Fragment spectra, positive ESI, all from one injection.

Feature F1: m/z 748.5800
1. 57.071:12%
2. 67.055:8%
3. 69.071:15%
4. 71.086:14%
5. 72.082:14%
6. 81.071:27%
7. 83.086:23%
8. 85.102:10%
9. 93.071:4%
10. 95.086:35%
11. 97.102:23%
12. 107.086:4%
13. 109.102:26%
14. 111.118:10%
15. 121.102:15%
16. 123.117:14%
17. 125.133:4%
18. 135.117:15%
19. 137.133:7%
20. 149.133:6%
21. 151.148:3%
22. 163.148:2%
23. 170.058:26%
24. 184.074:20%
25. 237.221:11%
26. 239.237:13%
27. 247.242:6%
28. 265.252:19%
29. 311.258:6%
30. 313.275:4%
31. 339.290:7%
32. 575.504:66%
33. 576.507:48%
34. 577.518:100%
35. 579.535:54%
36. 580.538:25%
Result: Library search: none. No confident formula. Low-mass fragments fit 149.133 C11H17+, 137.133 C10H17+, 135.117 C10H15+, 123.117 C9H15+, 121.102 C9H13+, 111.118 C8H15+, 109.102 C8H13+, 97.102 C7H13+, 95.086 C7H11+, 85.102 C6H13+, 83.086 C6H11+, 81.071 C6H9+, 72.082 C4H10N+, 71.086 C5H11+, 69.071 C5H9+, 67.055 C5H7+, 57.071 C4H9+. It comes off at 16.0 min.

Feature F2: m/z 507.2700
1. 67.055:2%
2. 81.070:6% = C6H9+
3. 83.086:4% = C6H11+
4. 95.086:5% = C7H11+
5. 97.065:2%
6. 97.102:5% = C7H13+
7. 107.086:3%
8. 109.102:6% = C8H13+
9. 111.117:2%
10. 121.101:14% = C9H13+
11. 123.117:11% = C9H15+
12. 135.117:14% = C10H15+
13. 137.133:8% = C10H17+
14. 149.133:7% = C11H17+
15. 163.148:4% = C12H19+
16. 195.003:4%
17. 219.211:57% = C16H27+
18. 237.221:100% = C14H30NaO+
19. 255.232:16%
20. 311.258:80% = C17H36NaO3+
21. 329.268:11%
Result: Probably LPG 16:0, C22H45O9P, as [M+Na]+. A better scan would help confirm this. It comes off at 16.0 min.

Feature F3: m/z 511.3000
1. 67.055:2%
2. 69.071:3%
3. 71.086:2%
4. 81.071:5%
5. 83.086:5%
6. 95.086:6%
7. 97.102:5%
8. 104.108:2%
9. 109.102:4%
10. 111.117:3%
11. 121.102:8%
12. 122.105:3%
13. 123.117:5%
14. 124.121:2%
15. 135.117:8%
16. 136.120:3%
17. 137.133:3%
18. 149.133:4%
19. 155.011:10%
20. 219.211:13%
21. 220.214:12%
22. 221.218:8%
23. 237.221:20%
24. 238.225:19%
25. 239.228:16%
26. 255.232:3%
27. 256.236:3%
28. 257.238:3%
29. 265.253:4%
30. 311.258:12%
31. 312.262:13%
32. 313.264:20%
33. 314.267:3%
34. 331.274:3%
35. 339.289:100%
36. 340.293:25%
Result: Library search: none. No confident formula. Low-mass fragments fit 135.117 C10H15+, 121.102 C9H13+, 95.086 C7H11+, 83.086 C6H11+, 81.071 C6H9+. It comes off at 16.0 min.

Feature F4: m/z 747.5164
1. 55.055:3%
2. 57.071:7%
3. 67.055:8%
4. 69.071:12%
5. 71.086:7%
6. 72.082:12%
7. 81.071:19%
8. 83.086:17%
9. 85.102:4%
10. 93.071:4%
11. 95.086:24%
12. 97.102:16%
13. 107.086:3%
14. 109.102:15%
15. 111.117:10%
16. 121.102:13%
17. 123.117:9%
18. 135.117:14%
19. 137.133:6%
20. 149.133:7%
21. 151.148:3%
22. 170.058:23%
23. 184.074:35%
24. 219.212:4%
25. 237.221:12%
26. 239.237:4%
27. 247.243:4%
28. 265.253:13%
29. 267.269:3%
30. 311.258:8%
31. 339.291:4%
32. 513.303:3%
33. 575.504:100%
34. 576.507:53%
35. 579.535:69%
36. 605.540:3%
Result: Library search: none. Formula candidates: C42H71N2O9+, score 0.12. Low-mass fragments fit 149.133 C11H17+, 137.133 C10H17+, 135.117 C10H15+, 123.117 C9H15+, 121.102 C9H13+, 111.117 C8H15+, 109.102 C8H13+, 97.102 C7H13+, 95.086 C7H11+, 83.086 C6H11+, 81.071 C6H9+, 72.082 C4H10N+, 71.086 C5H11+, 69.071 C5H9+, 67.055 C5H7+, 57.071 C4H9+. It comes off at 16.0 min.

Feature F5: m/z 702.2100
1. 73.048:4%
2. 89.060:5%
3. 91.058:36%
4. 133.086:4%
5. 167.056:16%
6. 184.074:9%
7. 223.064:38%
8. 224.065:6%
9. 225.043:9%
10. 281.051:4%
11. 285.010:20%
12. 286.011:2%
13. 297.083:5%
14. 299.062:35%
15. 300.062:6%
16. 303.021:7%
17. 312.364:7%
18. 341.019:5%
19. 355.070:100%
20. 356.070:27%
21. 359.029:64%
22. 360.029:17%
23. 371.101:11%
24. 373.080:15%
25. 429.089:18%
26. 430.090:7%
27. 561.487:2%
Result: Reads as siloxane background ion. It comes off at 16.1 min.

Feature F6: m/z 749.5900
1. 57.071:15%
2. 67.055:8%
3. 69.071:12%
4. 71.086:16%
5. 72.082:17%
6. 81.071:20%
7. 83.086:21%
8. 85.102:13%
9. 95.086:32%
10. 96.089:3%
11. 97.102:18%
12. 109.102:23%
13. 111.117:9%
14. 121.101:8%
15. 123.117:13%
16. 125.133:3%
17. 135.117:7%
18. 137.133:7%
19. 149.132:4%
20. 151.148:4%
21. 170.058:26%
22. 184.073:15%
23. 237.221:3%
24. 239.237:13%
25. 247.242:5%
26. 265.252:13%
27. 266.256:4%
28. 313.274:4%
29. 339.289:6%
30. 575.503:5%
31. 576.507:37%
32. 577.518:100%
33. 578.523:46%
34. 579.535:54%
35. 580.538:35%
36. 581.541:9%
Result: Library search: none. No confident formula. Low-mass fragments fit 137.133 C10H17+, 135.117 C10H15+, 123.117 C9H15+, 121.101 C9H13+, 111.117 C8H15+, 109.102 C8H13+, 97.102 C7H13+, 95.086 C7H11+, 85.102 C6H13+, 83.086 C6H11+, 81.071 C6H9+, 72.082 C4H10N+, 71.086 C5H11+, 69.071 C5H9+, 67.055 C5H7+, 57.071 C4H9+. It comes off at 16.1 min.

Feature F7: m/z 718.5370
1. 57.071:4% = C4H9+
2. 67.055:3%
3. 69.071:4% = C5H9+
4. 71.086:6% = C5H11+
5. 81.071:8% = C6H9+
6. 83.086:9% = C6H11+
7. 85.102:4% = C6H13+
8. 95.086:14% = C7H11+
9. 97.102:8% = C7H13+
10. 109.102:8% = C8H13+
11. 111.117:3%
12. 121.102:4% = C9H13+
13. 123.117:4% = C9H15+
14. 135.117:3%
15. 137.133:3%
16. 184.074:8% = C5H15NO4P+
17. 239.236:2%
18. 253.253:3%
19. 265.252:4%
20. 577.519:100% = C37H69O4+
21. 578.523:42%
22. 603.533:2%
Result: Ion formula C39H77NO8P+; adduct and structure open. A better scan would help confirm this. It comes off at 16.1 min.

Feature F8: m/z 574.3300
1. 57.071:5% = C4H9+
2. 67.055:5% = C5H7+
3. 69.071:5% = C5H9+
4. 71.086:5% = C5H11+
5. 75.045:2%
6. 81.071:10% = C6H9+
7. 83.086:10% = C6H11+
8. 85.102:4% = C6H13+
9. 95.086:13% = C7H11+
10. 97.102:8% = C7H13+
11. 107.086:2%
12. 109.102:9% = C8H13+
13. 111.117:3%
14. 121.101:4% = C9H13+
15. 123.117:6% = C9H15+
16. 135.117:4% = C10H15+
17. 137.133:4%
18. 149.133:2%
19. 221.226:2%
20. 237.222:3%
21. 239.237:38% = C16H31O+
22. 240.241:8%
23. 257.247:5%
24. 265.252:2%
25. 313.274:100% = C19H37O3+
26. 314.277:21%
27. 331.284:3%
Result: Tentatively the lipid SQMG 16:0 (C25H48O11S, [M+NH4]+). It comes off at 16.2 min.

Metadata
Species: Nostoc punctiforme
MS platform: Q Exactive
Preparation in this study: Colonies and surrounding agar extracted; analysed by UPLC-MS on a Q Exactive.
Run details: strain: ATCC 29133 (PCC 73102); genotype: wild type; extract: colony and surrounding agar
Study: Nostoc punctiforme ATCC 29133
MassIVE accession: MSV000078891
